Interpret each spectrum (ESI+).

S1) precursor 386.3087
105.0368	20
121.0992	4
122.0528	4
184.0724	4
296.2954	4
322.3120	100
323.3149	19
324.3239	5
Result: Ion C22H44NO2S+, likely [M+H]+ of C22H43NO2S; structure open. RT 8.0 min.
Structure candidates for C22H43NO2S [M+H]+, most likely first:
  CCCCCCCCC=CCCCCCCCC(=O)NCCCS(C)=O (in silico) (0.19)
  not listed (0.81)
Assigned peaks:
  322.3120 C21H40NO+ (CH4OS lost)
  296.2954 C19H38NO+ (C3H6OS lost)
  105.0368 C4H9OS+

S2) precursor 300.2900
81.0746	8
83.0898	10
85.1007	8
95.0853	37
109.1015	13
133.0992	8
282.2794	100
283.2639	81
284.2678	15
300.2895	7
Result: [M+H]+ of C18H37NO2; probably Palmitoylethanolamide, CCCCCCCCCCCCCCCC(=O)NCCO or a near isomer. RT 8.0 min.
Structure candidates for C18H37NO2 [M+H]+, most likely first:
  Palmitoylethanolamide, CCCCCCCCCCCCCCCC(=O)NCCO (0.73)
  2-aminoethyl hexadecanoate, CCCCCCCCCCCCCCCC(=O)OCCN (0.04)
  not listed (0.23)
Assigned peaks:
  300.2895 C18H38NO2+ precursor
  283.2639 C18H35O2+ (NH3 lost)
  282.2794 C18H36NO+ (H2O lost)
  109.1015 C8H13+
  95.0853 C7H11+
  85.1007 C6H13+

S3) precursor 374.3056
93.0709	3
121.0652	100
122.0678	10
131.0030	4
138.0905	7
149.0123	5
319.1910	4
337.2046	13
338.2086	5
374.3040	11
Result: By mass alone: 121.0652 C8H9O+. Candidate ion formulas, none certain: C24H40NO2+, score 0.62. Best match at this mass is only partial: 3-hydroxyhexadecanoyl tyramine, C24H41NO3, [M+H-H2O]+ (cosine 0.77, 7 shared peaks). RT 8.1 min.

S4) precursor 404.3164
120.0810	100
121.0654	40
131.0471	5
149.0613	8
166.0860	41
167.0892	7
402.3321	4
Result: [M+H]+ of C25H41NO3; a weak lead is Phe-C16:0, CCCCCCCCCCCCCCCC(=O)NC(Cc1ccccc1)C(=O)O or something close to it. RT 8.8 min.
Structure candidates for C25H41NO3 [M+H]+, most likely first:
  Phe-C16:0, CCCCCCCCCCCCCCCC(=O)NC(Cc1ccccc1)C(=O)O (0.60)
  PABA-C18:0, CCCCCCCCCCCCCCCCCC(=O)Nc1ccc(C(=O)O)cc1 (0.13)
  not listed (0.27)
Assigned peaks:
  166.0860 C9H12NO2+
  121.0654 C8H9O+
  120.0810 C8H10N+

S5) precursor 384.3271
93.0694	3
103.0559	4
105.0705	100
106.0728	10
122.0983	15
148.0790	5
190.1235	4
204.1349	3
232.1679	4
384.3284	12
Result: Candidate ion formulas, none certain: C26H42NO+, score 0.74. If right, neutral C26H41NO, [M+H]+. Assuming C26H42NO+: fragments: 190.1235 C12H16NO+, 105.0705 C8H9+. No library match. RT 9.1 min.

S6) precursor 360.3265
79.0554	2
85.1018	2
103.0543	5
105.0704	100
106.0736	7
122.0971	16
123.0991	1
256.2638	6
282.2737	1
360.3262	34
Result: [M+H]+ of C24H41NO; probably C16 0 N-Acyl 2-phenylethylamine, CCCCCCCCCCCCCCCC(=O)NCCc1ccccc1 or a near isomer. Class: Fatty Acyls. RT 9.4 min.
Structure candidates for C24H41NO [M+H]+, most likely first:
  C16 0 N-Acyl 2-phenylethylamine, CCCCCCCCCCCCCCCC(=O)NCCc1ccccc1 (0.80)
  not listed (0.20)
Assigned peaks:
  360.3262 C24H42NO+ precursor
  256.2638 C16H34NO+
  122.0971 C8H12N+
  105.0704 C8H9+
  103.0543 C8H7+

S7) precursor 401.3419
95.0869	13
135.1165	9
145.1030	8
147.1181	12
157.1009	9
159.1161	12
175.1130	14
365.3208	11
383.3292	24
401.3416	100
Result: Composition C27H45O2+; not identified further. A better scan would help confirm this. RT 9.4 min.

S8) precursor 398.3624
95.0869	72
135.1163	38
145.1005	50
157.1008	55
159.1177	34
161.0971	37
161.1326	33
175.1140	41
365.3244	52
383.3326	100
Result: By mass alone: 161.1326 C12H17+, 159.1177 C12H15+. No confident formula. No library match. RT 9.5 min.

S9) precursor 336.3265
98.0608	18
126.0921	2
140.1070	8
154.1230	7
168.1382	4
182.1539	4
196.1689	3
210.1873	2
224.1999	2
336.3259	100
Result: A weak lead: FA 18:1 amide of pyrrolidine, C22H41NO, [M+H]+. RT 9.5 min.
Assigned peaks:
  336.3259 C22H42NO+ precursor
  182.1539 C11H20NO+
  168.1382 C10H18NO+
  154.1230 C9H16NO+
  140.1070 C8H14NO+
  126.0921 C7H12NO+
  98.0608 C5H8NO+

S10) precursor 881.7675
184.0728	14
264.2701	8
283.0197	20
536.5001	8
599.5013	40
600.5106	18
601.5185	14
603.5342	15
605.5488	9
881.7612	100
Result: No confident formula. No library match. RT 9.8 min.

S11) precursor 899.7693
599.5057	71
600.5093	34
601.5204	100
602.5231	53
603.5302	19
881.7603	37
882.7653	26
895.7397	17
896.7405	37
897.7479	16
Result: Best ion formula, uncertain: C57H103O7+. RT 9.8 min.
Assigned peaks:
  881.7603 C57H101O6+ (H2O lost)
  601.5204 C39H69O4+
  599.5057 C39H67O4+

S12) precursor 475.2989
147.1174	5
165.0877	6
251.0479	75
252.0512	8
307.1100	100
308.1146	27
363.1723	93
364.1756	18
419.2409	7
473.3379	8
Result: Ion C28H44O4P+, likely [M+H]+ of C28H43O4P; structure open. RT 10.5 min.
Structure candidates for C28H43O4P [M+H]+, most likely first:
  bis(2,4-ditert-butylphenyl) hydrogen phosphate, CC(C)(C)c1ccc(OP(=O)(O)Oc2ccc(C(C)(C)C)cc2C(C)(C)C)c(C(C)(C)C)c1 (0.30)
  bis(2,6-ditert-butylphenyl) hydrogen phosphate, CC(C)(C)c1cccc(C(C)(C)C)c1OP(=O)(O)Oc1c(C(C)(C)C)cccc1C(C)(C)C (0.07)
  CC(C)(C)CC(C)(C)c1ccc(OP(=O)(O)Oc2ccc(C(C)(C)CC(C)(C)C)cc2)cc1 (0.04)
  bis(3,5-ditert-butylphenyl) hydrogen phosphate, CC(C)(C)c1cc(OP(=O)(O)Oc2cc(C(C)(C)C)cc(C(C)(C)C)c2)cc(C(C)(C)C)c1 (0.03)
  not listed (0.56)
Assigned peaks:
  363.1723 C20H28O4P+
  307.1100 C16H20O4P+
  251.0479 C12H12O4P+
  147.1174 C11H15+

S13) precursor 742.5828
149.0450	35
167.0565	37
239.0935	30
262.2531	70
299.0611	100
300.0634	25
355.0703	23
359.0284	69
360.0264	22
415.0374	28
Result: By mass alone: 167.0565 C6H7N4O2+, 149.0450 C5H9O5+. No confident formula. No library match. RT 10.5 min.

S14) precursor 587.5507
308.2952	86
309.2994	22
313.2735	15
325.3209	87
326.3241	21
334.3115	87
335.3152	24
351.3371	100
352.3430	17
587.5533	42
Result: Ion C38H71N2O2+, likely [M+H]+ of C38H70N2O2; structure open. RT 10.7 min.
Structure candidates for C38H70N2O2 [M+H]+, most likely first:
  CCCCCC=CCC=CCCCCCCCC(=O)NCCCCNC(=O)CCCCCCCC=CCCCCCC (in silico) (0.16)
  not listed (0.84)
Assigned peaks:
  587.5533 C38H71N2O2+ precursor
  351.3371 C22H43N2O+
  334.3115 C22H40NO+
  325.3209 C20H41N2O+
  308.2952 C20H38NO+

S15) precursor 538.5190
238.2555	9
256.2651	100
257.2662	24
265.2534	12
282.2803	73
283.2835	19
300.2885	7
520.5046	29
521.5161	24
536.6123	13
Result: Ion C34H68NO3+, likely [M+H]+ of C34H67NO3; structure open. RT 10.7 min.

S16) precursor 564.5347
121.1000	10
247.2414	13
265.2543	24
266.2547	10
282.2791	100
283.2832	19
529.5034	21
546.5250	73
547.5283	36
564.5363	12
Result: Neutral losses: H2O to 546.5250. No confident formula. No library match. RT 10.8 min.

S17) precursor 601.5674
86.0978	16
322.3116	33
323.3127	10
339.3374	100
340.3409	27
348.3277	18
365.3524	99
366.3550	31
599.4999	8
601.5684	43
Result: Ion C39H73N2O2+, likely [M+H]+ of C39H72N2O2; structure open. RT 10.8 min.
Structure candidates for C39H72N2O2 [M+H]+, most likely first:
  CCCCCC=CCC=CCCCCCCCC(=O)NCCCCCNC(=O)CCCCCCCC=CCCCCCC (in silico) (0.21)
  not listed (0.79)
Assigned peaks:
  601.5684 C39H73N2O2+ precursor
  365.3524 C23H45N2O+
  348.3277 C23H42NO+
  339.3374 C21H43N2O+
  322.3116 C21H40NO+

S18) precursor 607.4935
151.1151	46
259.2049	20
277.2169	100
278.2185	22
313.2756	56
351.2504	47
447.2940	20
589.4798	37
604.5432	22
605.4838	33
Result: Best ion formula, uncertain: C37H67O6+. RT 10.9 min.

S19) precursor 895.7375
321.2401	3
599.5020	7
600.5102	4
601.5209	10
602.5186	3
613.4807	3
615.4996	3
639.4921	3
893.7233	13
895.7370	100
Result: Best ion formula, uncertain: C55H100NaO7+. A better scan would help confirm this. RT 11.0 min.
Assigned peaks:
  895.7370 C55H100NaO7+ precursor
  615.4996 C39H67O5+
  613.4807 C37H66NaO5+
  601.5209 C39H69O4+
  599.5020 C37H68NaO4+
  321.2401 C18H34NaO3+

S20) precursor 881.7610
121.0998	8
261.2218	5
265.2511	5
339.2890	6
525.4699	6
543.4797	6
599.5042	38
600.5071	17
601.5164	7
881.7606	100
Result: Ion C57H101O6+, likely [M+H]+ of C57H100O6; structure open. RT 11.0 min.
Assigned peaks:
  881.7606 C57H101O6+ precursor
  599.5042 C39H67O4+
  543.4797 C36H63O3+
  339.2890 C21H39O3+
  261.2218 C18H29O+

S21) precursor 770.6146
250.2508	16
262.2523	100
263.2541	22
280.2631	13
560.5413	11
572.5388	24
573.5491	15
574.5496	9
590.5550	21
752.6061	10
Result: Composition C44H84NO9+; not identified further. RT 11.0 min.

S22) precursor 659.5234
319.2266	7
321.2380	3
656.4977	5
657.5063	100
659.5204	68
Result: Composition C39H72NaO6+; not identified further. RT 11.1 min.

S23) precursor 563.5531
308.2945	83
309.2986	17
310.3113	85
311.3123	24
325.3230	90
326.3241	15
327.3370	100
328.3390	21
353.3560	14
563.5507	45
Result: Ion C36H71N2O2+, likely [M+H]+ of C36H70N2O2; structure open. RT 11.1 min.
Structure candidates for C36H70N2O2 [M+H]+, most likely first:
  CCCCCCC=CCCCCCCCC(=O)NCCCCNC(=O)CCCCCCCCCCCCCCC (in silico) (0.14)
  N-[2-(hexadecanoylamino)ethyl]octadec-9-enamide, CCCCCCCCC=CCCCCCCCC(=O)NCCNC(=O)CCCCCCCCCCCCCCC (0.08)
  CCCCCCCCC=CCCCCCCCC(=O)NCCCCNC(=O)CCCCCCCCCCCCC (in silico) (0.06)
  not listed (0.72)
Assigned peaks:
  563.5507 C36H71N2O2+ precursor
  327.3370 C20H43N2O+
  325.3230 C20H41N2O+
  310.3113 C20H40NO+
  308.2945 C20H38NO+

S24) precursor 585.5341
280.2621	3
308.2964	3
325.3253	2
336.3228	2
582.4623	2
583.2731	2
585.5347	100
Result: Composition C36H70N2NaO2+; not identified further. This ion alone may not settle the call. RT 11.1 min.

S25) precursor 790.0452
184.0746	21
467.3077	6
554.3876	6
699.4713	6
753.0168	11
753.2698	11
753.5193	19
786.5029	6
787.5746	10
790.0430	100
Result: No confident formula. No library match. RT 11.2 min.

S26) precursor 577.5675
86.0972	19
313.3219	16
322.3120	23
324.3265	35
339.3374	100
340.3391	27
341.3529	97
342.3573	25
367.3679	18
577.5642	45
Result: Ion C37H73N2O2+, likely [M+H]+ of C37H72N2O2; structure open. RT 11.2 min.
Structure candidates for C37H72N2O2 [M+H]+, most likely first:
  CCCCCCC=CCCCCCCCC(=O)NCCCCCNC(=O)CCCCCCCCCCCCCCC (in silico) (0.21)
  not listed (0.79)
Assigned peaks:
  577.5642 C37H73N2O2+ precursor
  367.3679 C23H47N2O+
  341.3529 C21H45N2O+
  339.3374 C21H43N2O+
  324.3265 C21H42NO+
  322.3120 C21H40NO+
  313.3219 C19H41N2O+
  86.0972 C5H12N+

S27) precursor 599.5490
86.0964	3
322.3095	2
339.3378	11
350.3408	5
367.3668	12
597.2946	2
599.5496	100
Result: Ion C37H72N2NaO2+, likely [M+Na]+ of C37H72N2O2; structure open. This ion alone may not settle the call. RT 11.3 min.
Assigned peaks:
  599.5496 C37H72N2NaO2+ precursor
  350.3408 C21H45NNaO+
  339.3378 C21H43N2O+
  322.3095 C19H41NNaO+
  86.0964 C5H12N+

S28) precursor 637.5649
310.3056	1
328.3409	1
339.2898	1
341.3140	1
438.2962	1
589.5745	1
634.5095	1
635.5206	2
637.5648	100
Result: Composition C40H74N2NaO2+; not identified further. This ion alone may not settle the call. RT 11.3 min.

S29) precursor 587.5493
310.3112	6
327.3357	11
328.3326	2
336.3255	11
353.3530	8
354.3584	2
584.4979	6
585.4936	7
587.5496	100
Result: Best ion formula, uncertain: C36H72N2NaO2+. This ion alone may not settle the call. RT 11.8 min.

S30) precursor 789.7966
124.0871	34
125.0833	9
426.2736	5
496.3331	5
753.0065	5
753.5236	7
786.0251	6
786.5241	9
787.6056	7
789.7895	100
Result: By mass alone: 124.0871 C6H10N3+. No confident formula. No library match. RT 11.9 min.

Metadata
Source given for the study: food metagenome
Acquired on: maXis
This injection: material: Grain_mixtures_zoo_foods_corn_base; method: C18 RP-UHPLC, positive mode LC-MS/MS, Bruker maXis Impact; extract: ethanol; food description: 42badult
Title: GFOP - Food - Plate22 grain complex
